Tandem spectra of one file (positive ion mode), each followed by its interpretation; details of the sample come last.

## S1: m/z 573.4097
strong (>30%): 317.1730 [C17H26NaO4+] 571.4197 573.4124 [C33H58NaO6+ precursor]
medium (5-30%): 115.0746 [C6H11O2+] 133.0851 147.0466 151.1152 157.0990 161.1384 177.1115 187.1481 [C14H19+] 201.1204 211.1443 227.2126 318.1740 319.1857 339.3277 340.3352 395.3682 [C29H47+ (loss of C4H11NaO6)] 396.3883 570.3588 570.4066 571.8942
weak (<5%): 75.0329 175.0975 179.1833 284.1711 316.1643
Annotation?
Tentative composition C33H58NaO6+. A better scan would help confirm this. RT = 510 s

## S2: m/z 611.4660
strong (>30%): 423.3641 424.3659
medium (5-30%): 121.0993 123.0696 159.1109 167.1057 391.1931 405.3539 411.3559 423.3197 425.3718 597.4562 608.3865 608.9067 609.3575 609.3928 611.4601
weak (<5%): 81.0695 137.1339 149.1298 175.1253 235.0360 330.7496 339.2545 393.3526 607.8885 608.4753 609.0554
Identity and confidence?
Tentative composition C39H63O5+. A better scan would help confirm this. RT = 514 s

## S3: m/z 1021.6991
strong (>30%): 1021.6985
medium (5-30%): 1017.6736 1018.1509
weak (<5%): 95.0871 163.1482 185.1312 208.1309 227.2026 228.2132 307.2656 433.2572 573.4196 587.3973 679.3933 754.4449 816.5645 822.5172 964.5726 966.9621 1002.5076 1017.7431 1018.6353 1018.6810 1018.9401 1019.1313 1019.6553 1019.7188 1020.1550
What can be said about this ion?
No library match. No formula scored well. Fragments with one fitting formula: 163.1482 C12H19+. RT = 514 s

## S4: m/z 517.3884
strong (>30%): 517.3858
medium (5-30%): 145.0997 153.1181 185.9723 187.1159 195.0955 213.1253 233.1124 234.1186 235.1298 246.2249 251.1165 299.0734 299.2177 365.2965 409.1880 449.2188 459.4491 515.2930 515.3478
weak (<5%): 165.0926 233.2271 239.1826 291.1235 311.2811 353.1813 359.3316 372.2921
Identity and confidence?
Tentative composition C32H53O5+. A better scan would help confirm this. RT = 516 s

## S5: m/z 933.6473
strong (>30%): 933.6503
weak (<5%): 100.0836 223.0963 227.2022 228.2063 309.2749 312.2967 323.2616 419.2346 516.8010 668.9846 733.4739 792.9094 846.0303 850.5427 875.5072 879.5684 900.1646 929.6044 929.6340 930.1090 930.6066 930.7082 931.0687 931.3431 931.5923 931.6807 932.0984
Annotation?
Tentative composition C48H94NaO15+. Another ion of the same compound would help confirm this. RT = 516 s

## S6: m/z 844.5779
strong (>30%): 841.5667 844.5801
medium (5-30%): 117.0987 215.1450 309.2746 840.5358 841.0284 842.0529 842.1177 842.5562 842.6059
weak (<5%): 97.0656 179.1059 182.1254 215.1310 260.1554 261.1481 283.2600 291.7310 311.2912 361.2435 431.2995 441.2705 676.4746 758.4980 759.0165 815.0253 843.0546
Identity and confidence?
Tentative composition C47H84NNaO8P+. Another ion of the same compound would help confirm this. RT = 517 s

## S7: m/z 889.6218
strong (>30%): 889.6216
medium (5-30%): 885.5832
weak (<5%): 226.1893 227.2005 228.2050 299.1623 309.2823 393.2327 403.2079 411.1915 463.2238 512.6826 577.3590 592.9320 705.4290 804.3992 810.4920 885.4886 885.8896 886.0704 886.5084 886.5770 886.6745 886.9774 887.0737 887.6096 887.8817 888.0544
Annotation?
Tentative composition C46H90NaO14+. A better scan would help confirm this. RT = 518 s

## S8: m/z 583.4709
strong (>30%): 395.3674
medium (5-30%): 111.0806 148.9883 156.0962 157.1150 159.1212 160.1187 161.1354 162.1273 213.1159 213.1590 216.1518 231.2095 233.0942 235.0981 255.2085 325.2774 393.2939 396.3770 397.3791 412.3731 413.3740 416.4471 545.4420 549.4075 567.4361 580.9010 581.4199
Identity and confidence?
Tentative composition C38H63O4+. A better scan would help confirm this. RT = 518 s

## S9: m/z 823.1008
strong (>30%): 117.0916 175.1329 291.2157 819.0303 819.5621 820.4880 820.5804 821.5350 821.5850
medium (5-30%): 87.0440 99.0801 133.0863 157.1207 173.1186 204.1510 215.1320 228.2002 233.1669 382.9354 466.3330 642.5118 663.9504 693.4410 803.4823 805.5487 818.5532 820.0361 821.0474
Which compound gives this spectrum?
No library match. No formula scored well. Fragments with one fitting formula: 133.0863 C6H13O3+, 117.0916 C6H13O2+, 99.0801 C6H11O+, 87.0440 C4H7O2+. Possible markers: 133.0863 (polyethylene glycol unit). RT = 519 s

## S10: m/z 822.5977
strong (>30%): 227.2006 [C14H27O2+] 233.1776 [C15H23NO+•] 819.5372
medium (5-30%): 108.0864 115.0745 [C6H11O2+] 117.0895 175.1318 [C9H19O3+] 196.1575 228.2064 234.1693 [C11H24NO4+] 259.8008 262.1920 293.2122 311.2962 316.2229 321.2440 [C23H31N+•] 379.1861 [C17H32O7P+] 501.2041 570.3003 605.3494 662.4733 [C35H69NO8P+ (loss of C12H16)] 719.5236 816.0212 818.5635 819.6172 820.0190 820.5282 821.0027
Which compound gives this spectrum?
Tentative composition C47H85NO8P+. RT = 521 s

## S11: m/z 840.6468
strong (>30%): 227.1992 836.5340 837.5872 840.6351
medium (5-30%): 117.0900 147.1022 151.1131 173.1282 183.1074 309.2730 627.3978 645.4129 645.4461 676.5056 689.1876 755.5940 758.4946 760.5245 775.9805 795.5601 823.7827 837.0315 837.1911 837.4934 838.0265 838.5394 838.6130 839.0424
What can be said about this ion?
Tentative composition C48H91NO8P+. RT = 521 s

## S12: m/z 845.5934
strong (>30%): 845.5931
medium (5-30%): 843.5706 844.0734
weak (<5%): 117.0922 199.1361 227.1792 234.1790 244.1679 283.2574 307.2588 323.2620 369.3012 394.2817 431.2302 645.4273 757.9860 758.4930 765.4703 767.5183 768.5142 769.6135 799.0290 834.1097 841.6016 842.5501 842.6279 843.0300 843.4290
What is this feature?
Tentative composition C44H86NaO13+. A better scan would help confirm this. RT = 522 s

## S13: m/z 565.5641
strong (>30%): 282.2793 [C18H36NO+] 310.3098 [C20H40NO+] 565.5674 [C36H73N2O2+ precursor]
medium (5-30%): 186.1266 250.1456 281.2940 [C18H37N2+] 282.3134 283.2842 298.1456 299.3119 309.3358 311.3116 312.3066 327.3513 343.2365 411.3509 423.2077 426.3459 562.5640 563.3053 563.3746 563.4253 563.5693
weak (<5%): 125.0584 191.1788 [C14H23+] 259.2393 365.1711 453.2281
Identity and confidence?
[M+H]+ of C36H72N2O2; a weak lead is N-[2-(hexadecanoylamino)ethyl]octadecanamide, CCCCCCCCCCCCCCCCCC(=O)NCCNC(=O)CCCCCCCCCCCCCCC or something close to it. A better scan would help confirm this. RT = 523 s.
Possible structures for C36H72N2O2 [M+H]+ (probability): N-[2-(hexadecanoylamino)ethyl]octadecanamide, CCCCCCCCCCCCCCCCCC(=O)NCCNC(=O)CCCCCCCCCCCCCCC 64%; other 36%

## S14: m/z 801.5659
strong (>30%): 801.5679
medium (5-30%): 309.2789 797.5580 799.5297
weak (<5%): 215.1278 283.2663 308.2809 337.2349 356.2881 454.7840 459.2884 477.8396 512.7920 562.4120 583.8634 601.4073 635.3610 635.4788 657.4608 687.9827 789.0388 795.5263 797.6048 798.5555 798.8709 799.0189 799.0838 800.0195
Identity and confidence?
Tentative composition C42H82NaO12+. A better scan would help confirm this. RT = 526 s

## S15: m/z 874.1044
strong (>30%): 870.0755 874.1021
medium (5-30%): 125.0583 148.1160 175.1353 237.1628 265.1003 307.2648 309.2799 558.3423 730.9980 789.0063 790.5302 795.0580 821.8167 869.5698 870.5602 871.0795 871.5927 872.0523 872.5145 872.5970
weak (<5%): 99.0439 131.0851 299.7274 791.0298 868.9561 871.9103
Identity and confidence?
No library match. No formula scored well. Fragments with one fitting formula: 131.0851 C10H11+, 99.0439 C5H7O2+. RT = 526 s

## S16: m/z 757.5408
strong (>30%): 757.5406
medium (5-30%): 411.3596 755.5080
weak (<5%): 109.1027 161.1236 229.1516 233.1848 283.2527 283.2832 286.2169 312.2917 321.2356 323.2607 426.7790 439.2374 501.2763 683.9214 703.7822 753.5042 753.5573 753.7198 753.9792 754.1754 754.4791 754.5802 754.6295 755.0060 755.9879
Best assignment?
Tentative composition C40H78NaO11+. Another ion of the same compound would help confirm this. RT = 528 s

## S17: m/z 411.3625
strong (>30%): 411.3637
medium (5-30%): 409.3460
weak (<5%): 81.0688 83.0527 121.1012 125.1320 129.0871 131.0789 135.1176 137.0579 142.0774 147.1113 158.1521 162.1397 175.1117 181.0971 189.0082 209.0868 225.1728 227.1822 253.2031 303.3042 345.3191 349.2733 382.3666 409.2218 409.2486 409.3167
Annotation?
Tentative composition C29H47O+. A better scan would help confirm this. RT = 528 s

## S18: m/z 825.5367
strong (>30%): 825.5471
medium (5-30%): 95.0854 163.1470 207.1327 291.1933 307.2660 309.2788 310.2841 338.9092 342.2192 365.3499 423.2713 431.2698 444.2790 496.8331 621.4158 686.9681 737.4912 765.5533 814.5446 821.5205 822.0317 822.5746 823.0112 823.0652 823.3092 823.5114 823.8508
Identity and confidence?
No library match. No formula scored well. Fragments with one fitting formula: 95.0854 C7H11+. RT = 532 s

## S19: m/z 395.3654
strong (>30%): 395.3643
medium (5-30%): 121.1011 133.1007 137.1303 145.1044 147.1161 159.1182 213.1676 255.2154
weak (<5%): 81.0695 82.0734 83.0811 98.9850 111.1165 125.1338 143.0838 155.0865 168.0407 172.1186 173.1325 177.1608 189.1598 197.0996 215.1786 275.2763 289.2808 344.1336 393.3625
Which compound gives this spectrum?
Tentative composition C29H47+. A better scan would help confirm this. RT = 536 s
